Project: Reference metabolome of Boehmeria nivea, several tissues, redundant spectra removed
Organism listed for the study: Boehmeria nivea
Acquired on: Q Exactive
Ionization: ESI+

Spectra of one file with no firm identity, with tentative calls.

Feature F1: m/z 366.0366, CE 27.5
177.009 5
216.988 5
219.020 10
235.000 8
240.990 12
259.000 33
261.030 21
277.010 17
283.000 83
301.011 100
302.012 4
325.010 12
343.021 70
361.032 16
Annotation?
Likely metal adduct ion.

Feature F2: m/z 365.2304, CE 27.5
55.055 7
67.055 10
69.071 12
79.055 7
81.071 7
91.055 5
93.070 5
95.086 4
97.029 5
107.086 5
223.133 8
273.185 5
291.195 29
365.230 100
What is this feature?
By mass alone: 97.029 C5H5O2+, 93.070 C7H9+, 91.055 C7H7+, 81.071 C6H9+, 79.055 C6H7+. Possible markers: 91.055 (benzyl or tropylium). No formula scored well. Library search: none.

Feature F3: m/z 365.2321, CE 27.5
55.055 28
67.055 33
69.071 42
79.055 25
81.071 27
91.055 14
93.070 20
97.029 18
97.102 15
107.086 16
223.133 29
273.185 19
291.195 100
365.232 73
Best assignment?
Main product ions: 223.133 C13H19O3+, 69.071 C5H9+, 67.055 C5H7+. Ion formula C21H33O5+; adduct and structure open.

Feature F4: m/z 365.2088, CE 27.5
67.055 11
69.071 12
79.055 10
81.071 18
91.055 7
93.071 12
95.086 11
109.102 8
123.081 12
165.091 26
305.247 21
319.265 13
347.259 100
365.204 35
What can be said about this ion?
By mass alone: 123.081 C8H11O+, 109.102 C8H13+, 95.086 C7H11+, 93.071 C7H9+, 91.055 C7H7+. No formula scored well. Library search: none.

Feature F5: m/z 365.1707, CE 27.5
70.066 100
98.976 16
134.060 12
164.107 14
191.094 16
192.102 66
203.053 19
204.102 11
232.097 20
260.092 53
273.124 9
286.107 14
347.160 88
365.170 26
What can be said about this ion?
Mass differences fit H2O to 347.160. Best ion formula, uncertain: C18H25N2O6+.

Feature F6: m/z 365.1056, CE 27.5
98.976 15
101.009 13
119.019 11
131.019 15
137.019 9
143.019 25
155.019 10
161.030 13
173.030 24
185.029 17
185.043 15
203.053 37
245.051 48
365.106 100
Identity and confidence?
Mass differences fit C6H10O5 to 203.053, C6H12O6 to 185.043. Ranked ion formulas (unconfirmed): C12H22NaO11+ 0.21. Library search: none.

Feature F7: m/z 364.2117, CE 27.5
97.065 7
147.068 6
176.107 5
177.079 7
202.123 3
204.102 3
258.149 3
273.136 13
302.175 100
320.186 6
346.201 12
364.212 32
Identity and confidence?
Mass differences fit H2O to 346.201. C20H30NO5+; most likely C20H29NO5 as [M+H]+. No structure assigned.

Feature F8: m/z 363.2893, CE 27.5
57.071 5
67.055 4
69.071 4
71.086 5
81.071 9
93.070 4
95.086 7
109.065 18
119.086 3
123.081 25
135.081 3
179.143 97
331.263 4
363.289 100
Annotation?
Tentatively methyl 11-(3,4-dimethyl-5-pentylfuran-2-yl)undec-10-enoate, CCCCCc1oc(C=CCCCCCCCCC(=O)OC)c(C)c1C or a related isomer (C23H38O3, [M+H]+).
Ranked candidates for C23H38O3 [M+H]+: methyl 11-(3,4-dimethyl-5-pentylfuran-2-yl)undec-10-enoate, CCCCCc1oc(C=CCCCCCCCCC(=O)OC)c(C)c1C (0.58) | not listed (0.42)

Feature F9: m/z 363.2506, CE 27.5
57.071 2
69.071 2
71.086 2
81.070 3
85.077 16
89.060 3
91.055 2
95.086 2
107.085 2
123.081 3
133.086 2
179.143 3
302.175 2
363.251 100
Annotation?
By mass alone: 123.081 C8H11O+, 95.086 C7H11+, 89.060 C4H9O2+, 85.077 C4H9N2+, 81.070 C6H9+. Possible markers: 89.060 (polyethylene glycol unit). No formula scored well. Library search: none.

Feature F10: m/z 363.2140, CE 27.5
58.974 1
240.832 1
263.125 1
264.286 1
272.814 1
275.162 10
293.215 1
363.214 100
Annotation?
Best ion formula, uncertain: C19H32NaO5+.

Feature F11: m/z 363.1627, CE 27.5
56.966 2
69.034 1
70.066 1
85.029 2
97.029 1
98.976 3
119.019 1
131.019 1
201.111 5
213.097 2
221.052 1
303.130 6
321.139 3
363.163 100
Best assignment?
Mass differences fit C6H10O5 to 201.111. By mass alone: 97.029 C5H5O2+, 85.029 C4H5O2+, 70.066 C4H8N+. Possible markers: 70.066 (proline immonium). No formula scored well. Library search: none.

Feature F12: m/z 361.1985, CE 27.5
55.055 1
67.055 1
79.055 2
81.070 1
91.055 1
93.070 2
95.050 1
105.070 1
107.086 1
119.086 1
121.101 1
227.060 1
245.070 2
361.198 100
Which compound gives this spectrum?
Best ion formula, uncertain: C19H30NaO5+.

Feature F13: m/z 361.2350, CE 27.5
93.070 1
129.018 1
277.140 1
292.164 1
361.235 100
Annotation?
C20H34NaO4+; most likely C20H34O4 as [M+Na]+. No structure assigned.

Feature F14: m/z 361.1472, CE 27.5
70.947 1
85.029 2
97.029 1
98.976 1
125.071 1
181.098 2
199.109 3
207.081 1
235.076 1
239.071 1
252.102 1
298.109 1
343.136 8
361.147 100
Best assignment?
By mass alone: 125.071 C6H9N2O+, 97.029 C5H5O2+, 85.029 C4H5O2+. No formula scored well. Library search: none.

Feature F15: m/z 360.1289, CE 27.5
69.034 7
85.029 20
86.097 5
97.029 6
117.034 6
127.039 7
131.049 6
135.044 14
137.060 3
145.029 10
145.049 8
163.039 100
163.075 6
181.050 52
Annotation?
Likely Glucocaffeic acid, O=C(O)C=Cc1ccc(OC2OC(CO)C(O)C(O)C2O)c(O)c1 or a close isomer (C15H18O9, [M+NH4]+). Class: Organooxygen compounds.
Ranked candidates for C15H18O9 [M+NH4]+: Glucocaffeic acid, O=C(O)C=Cc1ccc(OC2OC(CO)C(O)C(O)C2O)c(O)c1 (0.22) | Caffeic acid 3-glucoside, O=C(O)C=Cc1ccc(O)c(OC2OC(CO)C(O)C(O)C2O)c1 (0.21) | Caffeic acid hexoside, O=C(C=Cc1ccc(O)c(O)c1)OC1OC(CO)C(O)C(O)C1O (0.11) | not listed (0.46)

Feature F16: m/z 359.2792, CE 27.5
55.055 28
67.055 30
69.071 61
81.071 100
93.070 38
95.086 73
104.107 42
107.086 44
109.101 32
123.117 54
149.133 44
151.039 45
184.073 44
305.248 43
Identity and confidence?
Mass differences fit 3 H2O to 305.248. By mass alone: 151.039 C8H7O3+, 149.133 C11H17+, 123.117 C9H15+, 95.086 C7H11+, 81.071 C6H9+. No formula scored well. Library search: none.

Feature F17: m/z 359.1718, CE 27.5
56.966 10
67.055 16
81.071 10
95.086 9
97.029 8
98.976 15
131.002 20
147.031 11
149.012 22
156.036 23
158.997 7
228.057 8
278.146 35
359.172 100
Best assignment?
By mass alone: 97.029 C5H5O2+, 95.086 C7H11+, 81.071 C6H9+. No formula scored well. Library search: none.

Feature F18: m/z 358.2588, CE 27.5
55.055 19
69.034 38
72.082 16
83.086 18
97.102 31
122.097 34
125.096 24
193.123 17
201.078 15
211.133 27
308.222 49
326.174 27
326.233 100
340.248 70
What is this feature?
Mass differences fit H2O to 340.248, CH4O to 326.233. Main product ions: 340.248 C19H34NO4+, 326.233 C18H32NO4+. C19H36NO5+; most likely C19H35NO5 as [M+H]+. No structure assigned.

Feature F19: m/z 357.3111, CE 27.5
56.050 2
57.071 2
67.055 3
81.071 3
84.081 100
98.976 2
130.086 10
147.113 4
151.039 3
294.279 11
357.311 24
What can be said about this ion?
C20H41N2O3+; most likely C20H40N2O3 as [M+H]+. No structure assigned.
Ranked candidates for C20H40N2O3 [M+H]+: N6-myristoyl lysine, CCCCCCCCCCCCCC(=O)NCCCCC(N)C(=O)O (0.13) | Lys-C14:0, CCCCCCCCCCCCCC(=O)NC(CCCCN)C(=O)O (0.13) | not listed (0.74)

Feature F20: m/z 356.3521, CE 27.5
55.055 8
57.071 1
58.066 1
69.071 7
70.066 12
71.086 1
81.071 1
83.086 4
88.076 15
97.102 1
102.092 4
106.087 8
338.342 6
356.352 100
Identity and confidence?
Mass differences fit H2O to 338.342. Likely n-oleyldiethanolamine, CCCCCCCCC=CCCCCCCCCN(CCO)CCO or a close isomer (C22H45NO2, [M+H]+).
Ranked candidates for C22H45NO2 [M+H]+: n-oleyldiethanolamine, CCCCCCCCC=CCCCCCCCCN(CCO)CCO (0.72) | not listed (0.28)

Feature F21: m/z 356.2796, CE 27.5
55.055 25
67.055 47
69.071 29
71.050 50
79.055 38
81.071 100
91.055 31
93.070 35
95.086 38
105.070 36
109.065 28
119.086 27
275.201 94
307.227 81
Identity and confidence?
C20H38NO4+; most likely C20H34O4 as [M+NH4]+. No structure assigned.

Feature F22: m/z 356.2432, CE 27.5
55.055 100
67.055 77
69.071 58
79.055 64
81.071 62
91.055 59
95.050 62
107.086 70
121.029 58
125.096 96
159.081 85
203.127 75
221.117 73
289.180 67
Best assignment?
C19H34NO5+; most likely C19H30O5 as [M+NH4]+. No structure assigned.

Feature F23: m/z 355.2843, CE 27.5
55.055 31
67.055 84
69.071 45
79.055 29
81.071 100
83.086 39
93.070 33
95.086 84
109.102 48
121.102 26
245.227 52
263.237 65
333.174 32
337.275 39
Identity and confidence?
Mass differences fit H2O to 337.275. C21H39O4+; most likely C21H38O4 as [M+H]+. No structure assigned.

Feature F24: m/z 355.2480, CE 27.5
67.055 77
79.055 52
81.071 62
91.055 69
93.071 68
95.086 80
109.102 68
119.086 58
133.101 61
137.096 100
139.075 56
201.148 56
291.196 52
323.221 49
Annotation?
Fragment formulas: 137.096 C9H13O+, 95.086 C7H11+, 67.055 C5H7+. C20H35O5+; most likely C20H34O5 as [M+H]+. No structure assigned.
Ranked candidates for C20H34O5 [M+H]+: CCCCCC(=O)C=CC(=O)C(CCCCCCCC(=O)OC)OC (in silico) (0.11) | 9-methoxy-9-(1-methoxy-9-oxonon-2-enoxy)non-7-enal, COC(C=CCCCCCC=O)OC(C=CCCCCCC=O)OC (0.04) | not listed (0.85)

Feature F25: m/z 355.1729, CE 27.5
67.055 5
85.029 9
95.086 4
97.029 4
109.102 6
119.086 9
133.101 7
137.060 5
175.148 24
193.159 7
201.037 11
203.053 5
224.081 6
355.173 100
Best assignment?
Best ion formula, uncertain: C16H28NaO7+. This spectrum alone may not be enough to confirm it.

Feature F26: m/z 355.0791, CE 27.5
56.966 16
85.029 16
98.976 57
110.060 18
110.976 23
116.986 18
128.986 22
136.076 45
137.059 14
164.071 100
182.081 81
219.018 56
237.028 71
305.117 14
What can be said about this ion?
By mass alone: 136.076 C8H10NO+, 110.060 C6H8NO+, 85.029 C4H5O2+. Possible markers: 136.076 (tyrosine immonium). No formula scored well. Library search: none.

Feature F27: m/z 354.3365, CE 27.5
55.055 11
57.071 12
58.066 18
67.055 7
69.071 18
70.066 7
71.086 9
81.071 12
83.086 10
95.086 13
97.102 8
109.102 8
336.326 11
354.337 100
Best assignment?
Mass differences fit H2O to 336.326. C22H44NO2+; most likely C22H43NO2 as [M+H]+. No structure assigned.

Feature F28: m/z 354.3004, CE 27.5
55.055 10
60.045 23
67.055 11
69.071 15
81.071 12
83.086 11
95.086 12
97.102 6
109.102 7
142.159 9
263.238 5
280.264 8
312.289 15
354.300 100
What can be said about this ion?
Mass differences fit C3H9NO2 to 263.238. C21H40NO3+; most likely C21H39NO3 as [M+H]+. No structure assigned.
Ranked candidates: methyl 10-acetamido-9-hydroxyoctadecanoate, CCCCCCCCC(NC(C)=O)C(O)CCCCCCCC(=O)OC as [M+H-H2O]+ (0.18) | CCCCCCCCC1N=C(C)OC1CCCCCCCC(=O)OC as [M+H]+ (0.08) | methyl 8-[(2S,3R)-1-acetyl-3-octylaziridin-2-yl]octanoate, CCCCCCCCC1C(CCCCCCCC(=O)OC)N1C(C)=O as [M+H]+ (0.07) | CCCCCCCCC1OC(C)=NC1CCCCCCCC(=O)OC as [M+H]+ (0.06) | not listed (0.61)

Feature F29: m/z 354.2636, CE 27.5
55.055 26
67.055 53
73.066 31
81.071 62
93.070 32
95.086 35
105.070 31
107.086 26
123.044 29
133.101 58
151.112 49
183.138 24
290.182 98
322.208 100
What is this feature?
Main product ions: 151.112 C10H15O+, 133.101 C10H13+, 81.071 C6H9+, 67.055 C5H7+. C20H36NO4+; most likely C20H32O4 as [M+NH4]+. No structure assigned.
